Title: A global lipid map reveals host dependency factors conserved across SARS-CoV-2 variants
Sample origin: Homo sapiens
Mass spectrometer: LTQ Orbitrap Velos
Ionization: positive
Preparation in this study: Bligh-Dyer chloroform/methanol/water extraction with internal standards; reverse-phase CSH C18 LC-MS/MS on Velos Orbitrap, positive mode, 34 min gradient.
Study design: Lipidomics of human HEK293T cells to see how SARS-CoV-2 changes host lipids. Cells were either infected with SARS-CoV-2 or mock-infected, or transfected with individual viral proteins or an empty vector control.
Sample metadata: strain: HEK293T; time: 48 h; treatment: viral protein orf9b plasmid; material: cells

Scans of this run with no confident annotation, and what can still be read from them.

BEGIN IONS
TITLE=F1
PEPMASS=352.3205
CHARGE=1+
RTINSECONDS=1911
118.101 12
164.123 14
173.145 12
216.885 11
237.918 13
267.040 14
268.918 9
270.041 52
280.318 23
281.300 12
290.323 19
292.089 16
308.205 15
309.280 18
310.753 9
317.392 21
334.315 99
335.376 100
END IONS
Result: Best ion formula, uncertain: C20H43NNaO2+. This ion alone may not settle the call. Some main peaks are unassigned, so the spectrum may be mixed.

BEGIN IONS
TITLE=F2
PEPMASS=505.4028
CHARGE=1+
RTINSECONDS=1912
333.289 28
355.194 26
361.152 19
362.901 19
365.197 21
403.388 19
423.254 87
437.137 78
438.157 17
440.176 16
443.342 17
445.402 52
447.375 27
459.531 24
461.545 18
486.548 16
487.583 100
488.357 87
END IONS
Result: Best ion formula, uncertain: C30H53N2O4+. This scan alone may not settle the call. Some main peaks are unassigned, so the spectrum may be mixed.

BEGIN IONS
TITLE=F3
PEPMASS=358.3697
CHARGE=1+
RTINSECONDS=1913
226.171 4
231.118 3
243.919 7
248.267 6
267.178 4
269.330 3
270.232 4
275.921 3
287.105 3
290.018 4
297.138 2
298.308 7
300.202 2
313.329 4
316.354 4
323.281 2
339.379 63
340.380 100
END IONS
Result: Composition C22H48NO2+; not identified further. This scan alone may not settle the call.

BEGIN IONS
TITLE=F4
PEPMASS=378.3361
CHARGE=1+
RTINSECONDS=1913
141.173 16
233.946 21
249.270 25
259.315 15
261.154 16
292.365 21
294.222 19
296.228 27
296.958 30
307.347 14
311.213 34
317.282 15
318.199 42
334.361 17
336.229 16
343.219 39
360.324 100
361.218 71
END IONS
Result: Best ion formula, uncertain: C22H45NNaO2+. This ion alone may not settle the call. Some main peaks are unassigned, so the spectrum may be mixed.

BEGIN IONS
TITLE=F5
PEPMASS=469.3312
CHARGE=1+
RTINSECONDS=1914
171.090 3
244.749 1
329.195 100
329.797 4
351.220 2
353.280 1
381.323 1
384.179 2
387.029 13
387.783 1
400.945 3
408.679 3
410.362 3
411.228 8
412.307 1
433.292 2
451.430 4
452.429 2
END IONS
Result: Composition C28H46NaO4+; not identified further. This scan alone may not settle the call. Some main peaks are unassigned, so the spectrum may be mixed.

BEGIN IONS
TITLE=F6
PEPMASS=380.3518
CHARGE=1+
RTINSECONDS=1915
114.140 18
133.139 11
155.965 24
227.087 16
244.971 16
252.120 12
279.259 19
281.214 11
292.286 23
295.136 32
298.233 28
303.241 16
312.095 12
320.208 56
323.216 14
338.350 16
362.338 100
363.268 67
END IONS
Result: Best ion formula, uncertain: C22H47NNaO2+. This ion alone may not settle the call.

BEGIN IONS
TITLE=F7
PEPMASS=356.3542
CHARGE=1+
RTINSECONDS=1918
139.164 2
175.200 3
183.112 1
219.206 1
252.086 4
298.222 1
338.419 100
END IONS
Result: Composition C22H46NO2+; not identified further. Some main peaks are unassigned, so the spectrum may be mixed.

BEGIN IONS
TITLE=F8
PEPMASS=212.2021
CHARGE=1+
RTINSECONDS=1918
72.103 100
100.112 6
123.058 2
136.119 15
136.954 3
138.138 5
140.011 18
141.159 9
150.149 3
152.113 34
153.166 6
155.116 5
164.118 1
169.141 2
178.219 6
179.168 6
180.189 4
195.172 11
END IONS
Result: Best ion formula, uncertain: C13H26NO+. Some main peaks are unassigned, so the spectrum may be mixed.

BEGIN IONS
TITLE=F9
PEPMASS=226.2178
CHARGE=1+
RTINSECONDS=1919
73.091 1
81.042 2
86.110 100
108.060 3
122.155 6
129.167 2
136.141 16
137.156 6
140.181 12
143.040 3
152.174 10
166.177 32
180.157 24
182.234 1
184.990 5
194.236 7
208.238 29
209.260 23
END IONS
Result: Best ion formula, uncertain: C14H28NO+. This scan alone may not settle the call. Some main peaks are unassigned, so the spectrum may be mixed.

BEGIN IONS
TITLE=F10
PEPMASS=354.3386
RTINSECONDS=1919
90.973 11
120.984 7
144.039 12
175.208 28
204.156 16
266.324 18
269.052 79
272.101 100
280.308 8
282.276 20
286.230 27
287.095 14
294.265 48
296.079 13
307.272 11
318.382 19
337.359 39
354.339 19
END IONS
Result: Best ion formula, uncertain: C22H44NO2+. This scan alone may not settle the call. Some main peaks are unassigned, so the spectrum may be mixed.

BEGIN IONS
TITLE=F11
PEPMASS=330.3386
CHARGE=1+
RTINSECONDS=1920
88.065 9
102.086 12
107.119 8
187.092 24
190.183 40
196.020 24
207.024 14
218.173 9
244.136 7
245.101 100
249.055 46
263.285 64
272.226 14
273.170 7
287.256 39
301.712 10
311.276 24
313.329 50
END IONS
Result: Best ion formula, uncertain: C20H44NO2+. Some main peaks are unassigned, so the spectrum may be mixed.

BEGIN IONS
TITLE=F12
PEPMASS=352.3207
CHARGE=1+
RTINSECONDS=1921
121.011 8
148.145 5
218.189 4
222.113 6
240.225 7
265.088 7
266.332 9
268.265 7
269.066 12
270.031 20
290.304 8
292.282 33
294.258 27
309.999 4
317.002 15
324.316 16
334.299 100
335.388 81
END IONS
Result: Composition C20H43NNaO2+; not identified further. This ion alone may not settle the call. Some main peaks are unassigned, so the spectrum may be mixed.

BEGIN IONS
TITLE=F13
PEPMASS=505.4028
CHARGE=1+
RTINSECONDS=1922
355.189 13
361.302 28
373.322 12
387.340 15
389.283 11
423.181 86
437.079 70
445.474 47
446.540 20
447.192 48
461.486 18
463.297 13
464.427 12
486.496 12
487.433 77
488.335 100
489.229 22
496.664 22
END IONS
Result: Best ion formula, uncertain: C30H53N2O4+. This scan alone may not settle the call. Some main peaks are unassigned, so the spectrum may be mixed.

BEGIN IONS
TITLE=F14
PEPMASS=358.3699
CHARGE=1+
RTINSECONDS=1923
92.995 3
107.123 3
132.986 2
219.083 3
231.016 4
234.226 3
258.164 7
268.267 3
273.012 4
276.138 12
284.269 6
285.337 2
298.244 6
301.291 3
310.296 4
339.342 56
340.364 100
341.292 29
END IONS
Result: Best ion formula, uncertain: C22H48NO2+.

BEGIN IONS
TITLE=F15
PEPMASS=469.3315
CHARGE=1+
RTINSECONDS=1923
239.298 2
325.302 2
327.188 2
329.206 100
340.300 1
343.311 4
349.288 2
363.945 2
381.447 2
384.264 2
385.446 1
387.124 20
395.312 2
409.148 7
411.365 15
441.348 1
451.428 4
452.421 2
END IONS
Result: Best ion formula, uncertain: C28H46NaO4+. This scan alone may not settle the call.

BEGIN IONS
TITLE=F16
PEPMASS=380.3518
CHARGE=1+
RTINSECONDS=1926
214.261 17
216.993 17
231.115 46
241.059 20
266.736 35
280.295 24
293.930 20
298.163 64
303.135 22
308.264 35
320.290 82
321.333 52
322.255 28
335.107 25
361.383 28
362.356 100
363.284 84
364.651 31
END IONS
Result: Composition C22H47NNaO2+; not identified further. This ion alone may not settle the call. Some main peaks are unassigned, so the spectrum may be mixed.

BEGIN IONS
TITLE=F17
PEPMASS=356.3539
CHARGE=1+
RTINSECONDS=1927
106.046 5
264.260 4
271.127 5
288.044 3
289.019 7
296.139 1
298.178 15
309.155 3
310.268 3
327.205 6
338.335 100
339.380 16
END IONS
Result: Composition C22H46NO2+; not identified further. Some main peaks are unassigned, so the spectrum may be mixed.

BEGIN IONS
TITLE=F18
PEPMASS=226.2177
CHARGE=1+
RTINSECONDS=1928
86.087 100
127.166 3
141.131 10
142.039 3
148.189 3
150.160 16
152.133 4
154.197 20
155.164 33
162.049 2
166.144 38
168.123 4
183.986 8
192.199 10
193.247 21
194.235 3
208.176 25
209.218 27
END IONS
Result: Best ion formula, uncertain: C14H28NO+. This scan alone may not settle the call. Some main peaks are unassigned, so the spectrum may be mixed.

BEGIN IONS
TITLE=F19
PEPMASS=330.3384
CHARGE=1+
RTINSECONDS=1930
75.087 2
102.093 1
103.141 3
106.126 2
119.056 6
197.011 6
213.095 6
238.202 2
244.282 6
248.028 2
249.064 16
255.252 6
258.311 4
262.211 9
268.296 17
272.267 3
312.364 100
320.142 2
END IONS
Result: Best ion formula, uncertain: C20H44NO2+. Some main peaks are unassigned, so the spectrum may be mixed.

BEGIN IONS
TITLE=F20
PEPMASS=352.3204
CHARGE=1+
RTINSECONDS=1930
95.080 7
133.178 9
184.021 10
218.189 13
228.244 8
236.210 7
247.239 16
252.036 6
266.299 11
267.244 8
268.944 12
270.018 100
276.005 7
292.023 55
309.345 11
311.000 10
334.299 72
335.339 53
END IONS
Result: Best ion formula, uncertain: C20H43NNaO2+. This ion alone may not settle the call. Some main peaks are unassigned, so the spectrum may be mixed.

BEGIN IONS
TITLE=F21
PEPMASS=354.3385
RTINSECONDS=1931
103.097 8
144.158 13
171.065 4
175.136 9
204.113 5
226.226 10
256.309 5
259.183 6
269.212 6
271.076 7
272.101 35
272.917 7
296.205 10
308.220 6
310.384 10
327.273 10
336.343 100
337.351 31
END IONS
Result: Best ion formula, uncertain: C22H44NO2+. This scan alone may not settle the call. Some main peaks are unassigned, so the spectrum may be mixed.

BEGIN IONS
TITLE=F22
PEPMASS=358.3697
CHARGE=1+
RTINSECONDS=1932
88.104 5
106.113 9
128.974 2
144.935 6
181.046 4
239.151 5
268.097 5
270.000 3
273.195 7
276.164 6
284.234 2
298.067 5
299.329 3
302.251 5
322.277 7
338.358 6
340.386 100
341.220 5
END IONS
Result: Best ion formula, uncertain: C22H48NO2+.

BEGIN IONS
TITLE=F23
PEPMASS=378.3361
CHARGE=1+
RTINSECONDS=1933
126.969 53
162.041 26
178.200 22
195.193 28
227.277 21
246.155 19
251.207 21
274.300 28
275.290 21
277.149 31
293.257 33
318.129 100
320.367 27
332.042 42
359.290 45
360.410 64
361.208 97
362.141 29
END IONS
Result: Composition C22H45NNaO2+; not identified further. This ion alone may not settle the call. Some main peaks are unassigned, so the spectrum may be mixed.

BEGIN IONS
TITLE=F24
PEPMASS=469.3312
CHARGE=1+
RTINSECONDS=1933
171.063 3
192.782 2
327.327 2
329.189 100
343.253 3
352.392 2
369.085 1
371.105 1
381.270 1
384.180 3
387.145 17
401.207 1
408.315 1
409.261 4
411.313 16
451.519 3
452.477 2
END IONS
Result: Best ion formula, uncertain: C28H46NaO4+. This scan alone may not settle the call. Some main peaks are unassigned, so the spectrum may be mixed.

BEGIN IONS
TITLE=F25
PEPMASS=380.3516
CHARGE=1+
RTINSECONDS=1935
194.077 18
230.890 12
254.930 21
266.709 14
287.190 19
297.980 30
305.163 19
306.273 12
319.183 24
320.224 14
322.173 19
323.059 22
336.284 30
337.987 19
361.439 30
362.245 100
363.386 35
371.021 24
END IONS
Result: Best ion formula, uncertain: C22H47NNaO2+. This ion alone may not settle the call. Some main peaks are unassigned, so the spectrum may be mixed.
